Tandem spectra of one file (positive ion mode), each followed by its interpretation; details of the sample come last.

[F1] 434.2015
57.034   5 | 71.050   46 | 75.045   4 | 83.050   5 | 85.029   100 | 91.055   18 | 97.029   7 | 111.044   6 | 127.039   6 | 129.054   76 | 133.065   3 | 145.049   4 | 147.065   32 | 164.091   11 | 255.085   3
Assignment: Tentatively CC1OC(OC2C(OCc3ccccc3)OC(CO)C(O)C2O)C(O)C(O)C1O or a related isomer (C19H28O10, [M+NH4]+). Class: Organooxygen compounds. Observed at 3.9 min.
Peaks:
  57.034 = C3H5O+
  71.050 = C4H7O+
  75.045 = C3H7O2+
  83.050 = C5H7O+
  85.029 = C4H5O2+
  91.055 = C7H7+
  97.029 = C5H5O2+
  111.044 = C6H7O2+
  127.039 = C6H7O3+
  129.054 = C6H9O3+
  145.049 = C6H9O4+
  147.065 = C6H11O4+
  164.091 = C6H14NO4+
Chance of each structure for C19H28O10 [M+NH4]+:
  hydrangeifolin I, CC1OC(OCC2OC(OCc3ccccc3)C(O)C(O)C2O)C(O)C(O)C1O: 15%
  CC1OC(OC2C(OCc3ccccc3)OC(CO)C(O)C2O)C(O)C(O)C1O: 12%
  something else: 73%

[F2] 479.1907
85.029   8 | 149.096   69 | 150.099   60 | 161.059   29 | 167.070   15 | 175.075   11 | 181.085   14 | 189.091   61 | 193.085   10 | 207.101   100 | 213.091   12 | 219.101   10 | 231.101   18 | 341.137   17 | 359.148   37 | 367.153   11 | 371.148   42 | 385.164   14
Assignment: C24H31O10+; most likely C24H30O10 as [M+H]+. No structure assigned. Observed at 4.4 min.
Peaks:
  85.029 = C4H5O2+
  149.096 = C10H13O+
  161.059 = C10H9O2+
  167.070 = C9H11O3+
  175.075 = C11H11O2+
  181.085 = C10H13O3+
  189.091 = C12H13O2+
  193.085 = C11H13O3+
  207.101 = C12H15O3+
  213.091 = C14H13O2+
  219.101 = C13H15O3+
  231.101 = C14H15O3+
  341.137 = C20H21O5+
  359.148 = C20H23O6+
  367.153 = C22H23O5+
  371.148 = C21H23O6+
  385.164 = C22H25O6+ (loss of C2H6O4)

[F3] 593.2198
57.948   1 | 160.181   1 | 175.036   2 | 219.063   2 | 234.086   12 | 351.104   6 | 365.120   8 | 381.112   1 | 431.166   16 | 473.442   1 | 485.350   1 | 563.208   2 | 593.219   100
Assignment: C27H38NaO13+; most likely C27H38O13 as [M+Na]+. No structure assigned. Observed at 4.1 min.
Peaks:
  175.036 = C8H8NaO3+
  219.063 = C10H12NaO4+
  234.086 = C11H15NaO4+•
  351.104 = C15H20NaO8+
  365.120 = C16H22NaO8+
  563.208 = C26H36NaO12+ (loss of CH2O)
  593.219 = precursor
Chance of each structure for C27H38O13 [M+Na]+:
  COc1cc(C(O)C(CO)Oc2c(OC)cc(CCCO)cc2OC)ccc1OC1OC(CO)C(O)C(O)C1O: 43%
  something else: 57%

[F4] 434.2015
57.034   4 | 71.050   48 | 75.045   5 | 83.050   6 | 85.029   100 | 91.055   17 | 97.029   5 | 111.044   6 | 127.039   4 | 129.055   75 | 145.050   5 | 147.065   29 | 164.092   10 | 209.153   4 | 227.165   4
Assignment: Tentatively CC1OC(OC2C(OCc3ccccc3)OC(CO)C(O)C2O)C(O)C(O)C1O or a related isomer (C19H28O10, [M+NH4]+). Observed at 3.9 min.
Peaks:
  57.034 = C3H5O+
  71.050 = C4H7O+
  75.045 = C3H7O2+
  83.050 = C5H7O+
  85.029 = C4H5O2+
  91.055 = C7H7+
  97.029 = C5H5O2+
  111.044 = C6H7O2+
  127.039 = C6H7O3+
  129.055 = C6H9O3+
  145.050 = C6H9O4+
  147.065 = C6H11O4+
  164.092 = C6H14NO4+
  209.153 = C13H21O2+
Chance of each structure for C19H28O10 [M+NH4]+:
  hydrangeifolin I, CC1OC(OCC2OC(OCc3ccccc3)C(O)C(O)C2O)C(O)C(O)C1O: 15%
  CC1OC(OC2C(OCc3ccccc3)OC(CO)C(O)C2O)C(O)C(O)C1O: 12%
  something else: 73%

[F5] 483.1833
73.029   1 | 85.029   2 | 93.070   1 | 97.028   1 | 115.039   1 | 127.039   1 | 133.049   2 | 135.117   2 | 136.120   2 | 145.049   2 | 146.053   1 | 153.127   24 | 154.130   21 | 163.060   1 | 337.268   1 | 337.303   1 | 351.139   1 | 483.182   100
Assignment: C21H32NaO11+; most likely C21H32O11 as [M+Na]+. No structure assigned. Observed at 4.5 min.
Peaks:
  85.029 = C4H5O2+
  97.028 = C5H5O2+
  115.039 = C5H7O3+
  127.039 = C6H7O3+
  133.049 = C5H9O4+
  135.117 = C10H15+
  145.049 = C6H9O4+
  153.127 = C10H17O+
  483.182 = precursor

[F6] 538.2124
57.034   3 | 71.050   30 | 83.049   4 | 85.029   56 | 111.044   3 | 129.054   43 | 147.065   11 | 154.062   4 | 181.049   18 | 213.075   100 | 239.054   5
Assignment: Tentatively COC(=O)c1cc(OC)c(OC2OC(COC3OC(C)C(O)C(O)C3O)C(O)C(O)C2O)c(OC)c1 or a related isomer (C22H32O14, [M+NH4]+). Class: Tannins. Observed at 4.0 min.
Peaks:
  71.050 = C4H7O+
  85.029 = C4H5O2+
  129.054 = C6H9O3+
  147.065 = C6H11O4+
  181.049 = C9H9O4+
  213.075 = C10H13O5+
Chance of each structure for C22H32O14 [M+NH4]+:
  COC(=O)c1cc(OC)c(OC2OC(COC3OC(C)C(O)C(O)C3O)C(O)C(O)C2O)c(OC)c1: 28%
  COC(=O)c1cc(OC)c(OC2OC(CO)C(O)C(O)C2OC2OC(C)C(O)C(O)C2O)c(OC)c1 (in silico): 4%
  something else: 68%

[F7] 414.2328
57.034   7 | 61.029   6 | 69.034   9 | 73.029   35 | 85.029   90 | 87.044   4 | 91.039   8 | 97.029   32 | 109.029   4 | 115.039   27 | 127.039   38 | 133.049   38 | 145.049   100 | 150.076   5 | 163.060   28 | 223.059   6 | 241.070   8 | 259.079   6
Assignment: Tentatively hexyl 6-O-pentopyranosylhexopyranoside, CCCCCCOC1OC(COC2OCC(O)C(O)C2O)C(O)C(O)C1O or a related isomer (C17H32O10, [M+NH4]+). Observed at 4.5 min.
Peaks:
  57.034 = C3H5O+
  61.029 = C2H5O2+
  69.034 = C4H5O+
  73.029 = C3H5O2+
  85.029 = C4H5O2+
  91.039 = C3H7O3+
  97.029 = C5H5O2+
  109.029 = C6H5O2+
  115.039 = C5H7O3+
  127.039 = C6H7O3+
  133.049 = C5H9O4+
  145.049 = C6H9O4+
  150.076 = C5H12NO4+
  163.060 = C6H11O5+
  223.059 = C11H11O5+
Chance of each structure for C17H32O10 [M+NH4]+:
  hexyl 6-O-pentopyranosylhexopyranoside, CCCCCCOC1OC(COC2OCC(O)C(O)C2O)C(O)C(O)C1O: 42%
  1-Hexanol arabinosylglucoside, CCCCCCOC1OC(COC2OC(CO)C(O)C2O)C(O)C(O)C1O: 9%
  something else: 49%

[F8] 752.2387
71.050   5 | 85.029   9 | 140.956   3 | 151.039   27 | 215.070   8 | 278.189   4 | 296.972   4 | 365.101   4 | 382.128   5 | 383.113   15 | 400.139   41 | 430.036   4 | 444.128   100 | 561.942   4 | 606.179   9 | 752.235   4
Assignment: Formula candidates: C34H42NO18+, score 0.88. If C34H42NO18+: peaks explained: 444.128 C22H22NO9+, 400.139 C21H22NO7+, 383.113 C21H19O7+, 382.128 C21H20NO6+, 365.101 C21H17O6+, 215.070 C13H11O3+, 151.039 C8H7O3+, 85.029 C4H5O2+, 71.050 C4H7O+. Observed at 4.0 min.

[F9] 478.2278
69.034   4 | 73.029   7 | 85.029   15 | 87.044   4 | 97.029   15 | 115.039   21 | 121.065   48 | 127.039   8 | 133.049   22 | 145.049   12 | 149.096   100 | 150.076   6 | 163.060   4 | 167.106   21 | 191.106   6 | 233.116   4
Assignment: Tentatively CC(CCc1ccc(O)cc1)OC1OC(COC2OCC(O)(CO)C2O)C(O)C(O)C1O or a related isomer (C21H32O11, [M+NH4]+). Observed at 4.6 min.
Peaks:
  73.029 = C3H5O2+
  85.029 = C4H5O2+
  87.044 = C4H7O2+
  97.029 = C5H5O2+
  115.039 = C5H7O3+
  121.065 = C8H9O+
  127.039 = C6H7O3+
  133.049 = C5H9O4+
  145.049 = C6H9O4+
  149.096 = C10H13O+
  150.076 = C5H12NO4+
  167.106 = C10H15O2+
  191.106 = C12H15O2+

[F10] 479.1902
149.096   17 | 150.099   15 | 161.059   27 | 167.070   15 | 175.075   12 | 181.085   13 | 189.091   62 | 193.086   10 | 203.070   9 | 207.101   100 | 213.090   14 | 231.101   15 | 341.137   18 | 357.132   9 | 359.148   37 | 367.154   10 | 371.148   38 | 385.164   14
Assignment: C24H31O10+; most likely C24H30O10 as [M+H]+. No structure assigned. Observed at 4.4 min.
Peaks:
  149.096 = C10H13O+
  161.059 = C10H9O2+
  167.070 = C9H11O3+
  175.075 = C11H11O2+
  181.085 = C10H13O3+
  189.091 = C12H13O2+
  193.086 = C11H13O3+
  203.070 = C12H11O3+
  207.101 = C12H15O3+
  213.090 = C14H13O2+
  231.101 = C14H15O3+
  341.137 = C20H21O5+
  357.132 = C20H21O6+
  359.148 = C20H23O6+
  367.154 = C22H23O5+
  371.148 = C21H23O6+
  385.164 = C22H25O6+ (loss of C2H6O4)
Chance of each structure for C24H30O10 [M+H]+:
  COc1cc(C2Oc3c(OC)cc(CCCO)cc3C2CO)cc(OC)c1OC(CO)C(=O)O (in silico): 11%
  something else: 89%

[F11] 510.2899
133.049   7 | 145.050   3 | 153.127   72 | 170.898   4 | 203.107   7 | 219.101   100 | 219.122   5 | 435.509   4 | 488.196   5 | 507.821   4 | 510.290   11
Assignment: The ion is C23H44NO11+. This scan alone may not settle the call. Observed at 4.4 min.
Peaks:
  133.049 = C5H9O4+
  153.127 = C10H17O+
  203.107 = C13H15O2+
  219.101 = C13H15O3+
  219.122 = C10H19O5+
  510.290 = precursor

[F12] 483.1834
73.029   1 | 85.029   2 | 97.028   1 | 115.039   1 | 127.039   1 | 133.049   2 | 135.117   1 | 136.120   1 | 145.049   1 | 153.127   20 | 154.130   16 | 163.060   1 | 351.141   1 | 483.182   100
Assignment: C21H32NaO11+; most likely C21H32O11 as [M+Na]+. No structure assigned. Observed at 4.5 min.
Peaks:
  85.029 = C4H5O2+
  97.028 = C5H5O2+
  115.039 = C5H7O3+
  127.039 = C6H7O3+
  133.049 = C5H9O4+
  135.117 = C10H15+
  145.049 = C6H9O4+
  153.127 = C10H17O+
  483.182 = precursor

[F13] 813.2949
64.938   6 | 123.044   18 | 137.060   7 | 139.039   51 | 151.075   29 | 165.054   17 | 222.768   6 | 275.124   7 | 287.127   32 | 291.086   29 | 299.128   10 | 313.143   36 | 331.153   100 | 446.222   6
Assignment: Tentative composition C39H50NaO17+. This ion alone may not settle the call. Observed at 4.1 min.
Peaks:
  123.044 = C7H7O2+
  137.060 = C8H9O2+
  139.039 = C7H7O3+
  151.075 = C9H11O2+
  165.054 = C9H9O3+
  287.127 = C17H19O4+
  291.086 = C15H15O6+
  299.128 = C18H19O4+
  313.143 = C19H21O4+
  331.153 = C19H23O5+

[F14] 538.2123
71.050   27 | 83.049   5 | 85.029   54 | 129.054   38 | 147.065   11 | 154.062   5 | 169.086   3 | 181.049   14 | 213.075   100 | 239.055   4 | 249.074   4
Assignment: Tentatively COC(=O)c1cc(OC)c(OC2OC(COC3OC(C)C(O)C(O)C3O)C(O)C(O)C2O)c(OC)c1 or a related isomer (C22H32O14, [M+NH4]+). Class: Tannins. Observed at 4.0 min.
Peaks:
  71.050 = C4H7O+
  83.049 = C5H7O+
  85.029 = C4H5O2+
  129.054 = C6H9O3+
  147.065 = C6H11O4+
  181.049 = C9H9O4+
  213.075 = C10H13O5+
Chance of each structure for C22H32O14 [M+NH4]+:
  COC(=O)c1cc(OC)c(OC2OC(COC3OC(C)C(O)C(O)C3O)C(O)C(O)C2O)c(OC)c1: 28%
  COC(=O)c1cc(OC)c(OC2OC(CO)C(O)C(O)C2OC2OC(C)C(O)C(O)C2O)c(OC)c1 (in silico): 4%
  something else: 68%

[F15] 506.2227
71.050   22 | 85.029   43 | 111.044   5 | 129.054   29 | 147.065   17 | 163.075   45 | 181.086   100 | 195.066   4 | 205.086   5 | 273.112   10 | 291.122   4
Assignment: Tentatively C=CCc1cc(OC)c(O)c(OC2OC(COC3OC(C)C(O)C(O)C3O)C(O)C(O)C2O)c1 or a related isomer (C22H32O12, [M+NH4]+). Observed at 4.0 min.
Peaks:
  71.050 = C4H7O+
  85.029 = C4H5O2+
  111.044 = C6H7O2+
  129.054 = C6H9O3+
  147.065 = C6H11O4+
  163.075 = C10H11O2+
  181.086 = C10H13O3+
  205.086 = C12H13O3+
  273.112 = C16H17O4+
Chance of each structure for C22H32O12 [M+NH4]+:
  C=CCc1cc(OC)c(O)c(OC2OC(COC3OC(C)C(O)C(O)C3O)C(O)C(O)C2O)c1: 16%
  COc1cc(C=CCO)ccc1OC1OC(COC2OC(C)C(O)C(O)C2O)C(O)C(O)C1O: 3%
  something else: 81%

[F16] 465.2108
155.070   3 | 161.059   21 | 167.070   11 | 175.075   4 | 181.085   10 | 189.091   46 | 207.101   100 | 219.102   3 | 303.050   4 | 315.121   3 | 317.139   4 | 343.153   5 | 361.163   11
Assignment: Tentative composition C24H33O9+. Observed at 4.3 min.
Peaks:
  161.059 = C10H9O2+
  167.070 = C9H11O3+
  175.075 = C11H11O2+
  181.085 = C10H13O3+
  189.091 = C12H13O2+
  207.101 = C12H15O3+
  317.139 = C18H21O5+
  361.163 = C20H25O6+
Chance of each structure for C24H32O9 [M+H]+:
  COc1cc(C2Oc3c(OC)cc(CCCO)cc3C2CO)cc(OC)c1OC(CO)CO: 13%
  something else: 87%

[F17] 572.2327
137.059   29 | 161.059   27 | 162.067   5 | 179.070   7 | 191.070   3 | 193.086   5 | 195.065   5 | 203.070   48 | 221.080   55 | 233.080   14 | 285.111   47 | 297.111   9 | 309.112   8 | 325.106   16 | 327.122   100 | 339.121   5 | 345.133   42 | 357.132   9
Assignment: C26H38NO13+; most likely C26H34O13 as [M+NH4]+. No structure assigned. Observed at 3.9 min.
Peaks:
  137.059 = C8H9O2+
  161.059 = C10H9O2+
  179.070 = C10H11O3+
  193.086 = C11H13O3+
  195.065 = C10H11O4+
  203.070 = C12H11O3+
  221.080 = C12H13O4+
  233.080 = C13H13O4+
  285.111 = C17H17O4+
  297.111 = C18H17O4+
  309.112 = C19H17O4+
  345.133 = C19H21O6+

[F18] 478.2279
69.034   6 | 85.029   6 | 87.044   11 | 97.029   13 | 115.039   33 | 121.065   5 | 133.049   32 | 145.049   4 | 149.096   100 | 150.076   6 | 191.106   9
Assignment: Tentatively CC(CCc1ccc(O)cc1)OC1OC(COC2OCC(O)(CO)C2O)C(O)C(O)C1O or a related isomer (C21H32O11, [M+NH4]+). Observed at 4.5 min.
Peaks:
  69.034 = C4H5O+
  85.029 = C4H5O2+
  87.044 = C4H7O2+
  97.029 = C5H5O2+
  115.039 = C5H7O3+
  121.065 = C8H9O+
  133.049 = C5H9O4+
  145.049 = C6H9O4+
  149.096 = C10H13O+
  150.076 = C5H12NO4+
  191.106 = C12H15O2+

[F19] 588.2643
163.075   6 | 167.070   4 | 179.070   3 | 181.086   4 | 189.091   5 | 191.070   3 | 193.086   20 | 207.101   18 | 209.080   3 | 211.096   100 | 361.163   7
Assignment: Tentatively COc1cc(C(O)C(CO)Oc2c(OC)cc(CCCO)cc2OC)ccc1OC1OC(CO)C(O)C(O)C1O or a related isomer (C27H38O13, [M+NH4]+). Observed at 3.9 min.
Peaks:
  163.075 = C10H11O2+
  167.070 = C9H11O3+
  181.086 = C10H13O3+
  189.091 = C12H13O2+
  193.086 = C11H13O3+
  207.101 = C12H15O3+
  211.096 = C11H15O4+

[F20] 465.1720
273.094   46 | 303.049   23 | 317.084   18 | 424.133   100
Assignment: C21H30NaO10+; most likely C21H30O10 as [M+Na]+. No structure assigned. Observed at 4.5 min.
Peaks:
  273.094 = C10H18NaO7+
  317.084 = C11H18NaO9+
  424.133 = C18H25NaO10+•

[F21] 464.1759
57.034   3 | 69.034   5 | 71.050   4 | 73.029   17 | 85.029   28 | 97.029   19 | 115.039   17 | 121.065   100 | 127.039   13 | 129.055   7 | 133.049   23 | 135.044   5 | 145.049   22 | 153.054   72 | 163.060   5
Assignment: Tentatively Gaultherin, COC(=O)c1ccccc1OC1OC(COC2OCC(O)C(O)C2O)C(O)C(O)C1O or a related isomer (C19H26O12, [M+NH4]+). Observed at 4.0 min.
Peaks:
  69.034 = C4H5O+
  73.029 = C3H5O2+
  85.029 = C4H5O2+
  97.029 = C5H5O2+
  115.039 = C5H7O3+
  121.065 = C8H9O+
  127.039 = C6H7O3+
  129.055 = C6H9O3+
  133.049 = C5H9O4+
  135.044 = C8H7O2+
  145.049 = C6H9O4+
  153.054 = C8H9O3+
  163.060 = C6H11O5+
Chance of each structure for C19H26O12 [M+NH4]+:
  Gaultherin, COC(=O)c1ccccc1OC1OC(COC2OCC(O)C(O)C2O)C(O)C(O)C1O: 62%
  something else: 38%

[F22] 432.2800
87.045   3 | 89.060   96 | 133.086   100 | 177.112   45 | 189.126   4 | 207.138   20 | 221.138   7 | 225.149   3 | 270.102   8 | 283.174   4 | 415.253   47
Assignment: Likely Nonaethylene glycol, OCCOCCOCCOCCOCCOCCOCCOCCOCCO (C18H38O10, [M+NH4]+). Class: Organooxygen compounds. Observed at 3.9 min.
Peaks:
  89.060 = C4H9O2+ from *CCOCCO
  133.086 = C6H13O3+ from *CCOCCOCCO
  177.112 = C8H17O4+ from *CCOCCOCCOCCO
  207.138 = C13H19O2+
  221.138 = C10H21O5+ from *CCOCCOCCOCCOCCO
  283.174 = C12H27O7+ from *OCCOCCOCCOCCOCCOCCO
  415.253 = C18H39O10+ (loss of NH3)
Chance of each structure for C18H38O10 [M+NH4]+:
  Nonaethylene glycol, OCCOCCOCCOCCOCCOCCOCCOCCOCCO: 87%
  something else: 13%

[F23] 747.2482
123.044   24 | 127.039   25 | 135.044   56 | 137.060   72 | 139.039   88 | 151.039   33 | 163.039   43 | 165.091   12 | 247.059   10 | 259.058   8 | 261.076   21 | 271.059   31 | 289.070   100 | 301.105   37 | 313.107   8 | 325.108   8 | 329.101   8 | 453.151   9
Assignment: C36H43O17+; most likely C36H42O17 as [M+H]+. No structure assigned. Observed at 4.6 min.
Peaks:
  123.044 = C7H7O2+
  127.039 = C6H7O3+
  135.044 = C8H7O2+
  137.060 = C8H9O2+
  139.039 = C7H7O3+
  151.039 = C8H7O3+
  163.039 = C9H7O3+
  165.091 = C10H13O2+
  247.059 = C13H11O5+
  261.076 = C14H13O5+
  271.059 = C15H11O5+
  289.070 = C15H13O6+
  313.107 = C18H17O5+
  329.101 = C18H17O6+

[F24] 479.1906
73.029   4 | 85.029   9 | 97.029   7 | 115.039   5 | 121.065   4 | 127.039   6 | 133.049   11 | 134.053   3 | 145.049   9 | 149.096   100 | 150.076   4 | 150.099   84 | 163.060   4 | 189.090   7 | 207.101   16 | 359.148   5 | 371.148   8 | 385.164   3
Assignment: C24H31O10+; most likely C24H30O10 as [M+H]+. No structure assigned. Observed at 4.4 min.
Peaks:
  73.029 = C3H5O2+
  85.029 = C4H5O2+
  97.029 = C5H5O2+
  115.039 = C5H7O3+
  121.065 = C8H9O+
  127.039 = C6H7O3+
  133.049 = C5H9O4+
  145.049 = C6H9O4+
  149.096 = C10H13O+
  189.090 = C12H13O2+
  207.101 = C12H15O3+
  359.148 = C20H23O6+
  371.148 = C21H23O6+

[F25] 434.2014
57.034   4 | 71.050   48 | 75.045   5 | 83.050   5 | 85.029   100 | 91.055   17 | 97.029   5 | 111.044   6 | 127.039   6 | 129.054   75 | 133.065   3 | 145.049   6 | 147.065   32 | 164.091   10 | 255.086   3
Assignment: Tentatively CC1OC(OC2C(OCc3ccccc3)OC(CO)C(O)C2O)C(O)C(O)C1O or a related isomer (C19H28O10, [M+NH4]+). Observed at 3.9 min.
Peaks:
  57.034 = C3H5O+
  71.050 = C4H7O+
  75.045 = C3H7O2+
  83.050 = C5H7O+
  85.029 = C4H5O2+
  91.055 = C7H7+
  97.029 = C5H5O2+
  111.044 = C6H7O2+
  127.039 = C6H7O3+
  129.054 = C6H9O3+
  145.049 = C6H9O4+
  147.065 = C6H11O4+
  164.091 = C6H14NO4+
Chance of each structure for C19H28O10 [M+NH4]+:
  hydrangeifolin I, CC1OC(OCC2OC(OCc3ccccc3)C(O)C(O)C2O)C(O)C(O)C1O: 15%
  CC1OC(OC2C(OCc3ccccc3)OC(CO)C(O)C2O)C(O)C(O)C1O: 12%
  something else: 73%

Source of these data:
Sample origin: Illicium verum
Mass spectrometer: Orbitrap Fusion
Sample: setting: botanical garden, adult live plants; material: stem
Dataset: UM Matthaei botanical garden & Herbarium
